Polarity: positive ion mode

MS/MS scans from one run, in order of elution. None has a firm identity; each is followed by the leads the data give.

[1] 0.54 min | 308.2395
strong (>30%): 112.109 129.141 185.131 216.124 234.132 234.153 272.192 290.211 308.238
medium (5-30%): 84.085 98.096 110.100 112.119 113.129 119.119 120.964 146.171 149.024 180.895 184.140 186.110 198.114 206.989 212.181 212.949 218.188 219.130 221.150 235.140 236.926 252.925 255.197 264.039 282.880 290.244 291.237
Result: Fragments with one fitting formula: 119.119 C5H15N2O+, 98.096 C6H12N+. No confident formula. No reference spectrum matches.

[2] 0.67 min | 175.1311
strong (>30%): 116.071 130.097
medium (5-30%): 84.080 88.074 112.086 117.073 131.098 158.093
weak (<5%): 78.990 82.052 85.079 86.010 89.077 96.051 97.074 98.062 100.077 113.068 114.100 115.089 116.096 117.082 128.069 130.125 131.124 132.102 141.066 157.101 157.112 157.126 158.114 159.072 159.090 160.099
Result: Fragments with one fitting formula: 116.071 C5H10NO2+. No confident formula. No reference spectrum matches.

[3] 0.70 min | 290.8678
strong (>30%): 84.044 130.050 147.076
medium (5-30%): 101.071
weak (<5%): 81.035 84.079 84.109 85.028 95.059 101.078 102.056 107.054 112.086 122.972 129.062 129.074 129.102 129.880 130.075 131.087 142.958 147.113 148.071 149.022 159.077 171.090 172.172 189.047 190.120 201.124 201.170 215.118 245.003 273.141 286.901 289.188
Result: Likely inorganic or metal-containing ion. A better scan would help confirm this.

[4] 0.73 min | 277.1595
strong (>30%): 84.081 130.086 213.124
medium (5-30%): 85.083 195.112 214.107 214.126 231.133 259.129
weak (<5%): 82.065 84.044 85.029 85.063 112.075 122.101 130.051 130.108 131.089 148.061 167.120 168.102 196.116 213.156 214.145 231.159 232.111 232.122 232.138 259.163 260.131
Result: Candidate ion formulas, none certain: C12H25N2O3S+ (score 0.75, explains 73%); C15H21N2O3+ (score 0.16, explains 59%). If right, neutral C12H24N2O3S, [M+H]+. If C12H25N2O3S+: assigned ions: 213.124 C10H17N2O3+, 195.112 C10H15N2O2+, 130.086 C6H12NO2+, 84.081 C5H10N+. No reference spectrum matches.

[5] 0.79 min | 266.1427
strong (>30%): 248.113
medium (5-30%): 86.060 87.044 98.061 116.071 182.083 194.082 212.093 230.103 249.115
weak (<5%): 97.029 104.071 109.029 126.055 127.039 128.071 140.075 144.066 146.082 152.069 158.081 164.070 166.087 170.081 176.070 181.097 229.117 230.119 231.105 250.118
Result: Fragments with one fitting formula: 116.071 C5H10NO2+, 87.044 C4H7O2+, 86.060 C4H8NO+. No confident formula. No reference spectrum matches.

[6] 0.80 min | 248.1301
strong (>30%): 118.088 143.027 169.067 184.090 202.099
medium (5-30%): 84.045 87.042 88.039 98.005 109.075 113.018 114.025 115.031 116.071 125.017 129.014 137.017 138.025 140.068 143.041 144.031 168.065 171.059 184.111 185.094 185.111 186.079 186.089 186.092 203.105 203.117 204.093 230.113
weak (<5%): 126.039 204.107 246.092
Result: Fragments with one fitting formula: 118.088 C5H12NO2+, 116.071 C5H10NO2+, 88.039 C3H6NO2+, 84.045 C4H6NO+. No confident formula. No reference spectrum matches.

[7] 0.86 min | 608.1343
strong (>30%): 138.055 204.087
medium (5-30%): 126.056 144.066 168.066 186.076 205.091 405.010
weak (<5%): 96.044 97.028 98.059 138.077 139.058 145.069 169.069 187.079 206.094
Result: Tentative composition C18H32N3O16P2+.
Peak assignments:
  97.028 C5H5O2+
  126.056 C6H8NO2+
  138.055 C7H8NO2+
  144.066 C6H10NO3+
  168.066 C8H10NO3+
  186.076 C8H12NO4+

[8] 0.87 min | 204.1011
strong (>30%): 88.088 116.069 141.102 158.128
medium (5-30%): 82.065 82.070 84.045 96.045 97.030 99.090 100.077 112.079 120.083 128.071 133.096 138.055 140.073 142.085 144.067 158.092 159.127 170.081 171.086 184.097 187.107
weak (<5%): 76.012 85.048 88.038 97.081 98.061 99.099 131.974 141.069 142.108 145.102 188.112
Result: Fragments with one fitting formula: 99.090 C5H11N2+, 88.088 C3H10N3+, 84.045 C4H6NO+. Possible markers: 84.045 (glutamate or glutamine fragment). No confident formula. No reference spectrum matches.

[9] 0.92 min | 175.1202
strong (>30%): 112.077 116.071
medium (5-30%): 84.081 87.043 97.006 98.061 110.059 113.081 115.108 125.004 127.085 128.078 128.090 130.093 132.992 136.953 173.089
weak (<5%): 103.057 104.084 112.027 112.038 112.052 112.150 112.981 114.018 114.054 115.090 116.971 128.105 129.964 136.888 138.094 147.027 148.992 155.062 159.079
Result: Tentative composition C6H15N4O2+. Some main peaks are unassigned, so the spectrum may be mixed.

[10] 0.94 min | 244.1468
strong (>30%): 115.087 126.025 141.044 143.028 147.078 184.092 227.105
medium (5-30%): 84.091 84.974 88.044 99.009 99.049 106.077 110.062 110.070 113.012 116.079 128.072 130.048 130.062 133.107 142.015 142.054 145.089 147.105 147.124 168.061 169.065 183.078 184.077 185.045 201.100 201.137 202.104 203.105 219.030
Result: Precursor loses HNCO to 201.137. Fragments with one fitting formula: 147.124 C5H15N4O+, 115.087 C5H11N2O+, 110.062 C6H8NO+. No confident formula. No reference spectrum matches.

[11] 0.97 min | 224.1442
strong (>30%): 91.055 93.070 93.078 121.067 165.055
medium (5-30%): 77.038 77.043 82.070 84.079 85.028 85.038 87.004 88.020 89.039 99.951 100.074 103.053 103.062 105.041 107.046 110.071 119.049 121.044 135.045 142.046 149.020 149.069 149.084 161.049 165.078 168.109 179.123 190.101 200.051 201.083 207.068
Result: Precursor loses CH3NO to 179.123. Fragments with one fitting formula: 85.038 C3H5N2O+. Candidate ion formulas, none certain: C8H22N3O2S+ (score 0.09, explains 67%). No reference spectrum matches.

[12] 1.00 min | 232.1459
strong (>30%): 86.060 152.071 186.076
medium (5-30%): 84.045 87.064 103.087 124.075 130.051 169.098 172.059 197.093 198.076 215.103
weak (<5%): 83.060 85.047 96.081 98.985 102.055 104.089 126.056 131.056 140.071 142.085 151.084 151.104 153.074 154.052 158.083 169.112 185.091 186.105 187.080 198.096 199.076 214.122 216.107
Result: Fragments with one fitting formula: 103.087 C4H11N2O+, 86.060 C4H8NO+. No confident formula. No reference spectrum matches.

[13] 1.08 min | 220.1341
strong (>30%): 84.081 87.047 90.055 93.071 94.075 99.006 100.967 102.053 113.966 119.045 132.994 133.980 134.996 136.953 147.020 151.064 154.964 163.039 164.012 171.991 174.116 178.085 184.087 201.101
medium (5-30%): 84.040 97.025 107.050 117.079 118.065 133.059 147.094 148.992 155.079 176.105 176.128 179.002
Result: Precursor loses C3H6 to 178.085. Fragments with one fitting formula: 93.071 C7H9+, 90.055 C3H8NO2+, 84.081 C5H10N+. Possible markers: 84.081 (lysine or pipecolate immonium). No confident formula. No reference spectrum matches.

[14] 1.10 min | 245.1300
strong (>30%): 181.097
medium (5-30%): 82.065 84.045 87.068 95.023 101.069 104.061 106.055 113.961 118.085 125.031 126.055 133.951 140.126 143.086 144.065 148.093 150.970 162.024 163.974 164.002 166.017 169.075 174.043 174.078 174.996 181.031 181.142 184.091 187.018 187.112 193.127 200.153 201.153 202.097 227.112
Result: Tentative composition C14H17N2O2+. Some main peaks are unassigned, so the spectrum may be mixed.

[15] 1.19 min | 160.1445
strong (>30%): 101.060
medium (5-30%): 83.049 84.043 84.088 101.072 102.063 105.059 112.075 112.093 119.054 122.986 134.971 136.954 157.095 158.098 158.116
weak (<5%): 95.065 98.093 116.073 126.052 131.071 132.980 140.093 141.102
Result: Fragments with one fitting formula: 101.072 C4H9N2O+. No confident formula. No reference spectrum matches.

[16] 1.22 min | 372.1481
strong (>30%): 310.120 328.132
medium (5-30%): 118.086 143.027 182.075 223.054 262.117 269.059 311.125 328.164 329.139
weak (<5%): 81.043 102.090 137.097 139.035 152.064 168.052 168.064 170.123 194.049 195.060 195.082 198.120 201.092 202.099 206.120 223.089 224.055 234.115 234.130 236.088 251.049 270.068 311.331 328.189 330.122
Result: Precursor loses HNCO to 329.139. Fragments with one fitting formula: 118.086 C5H12NO2+. No confident formula. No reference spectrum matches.
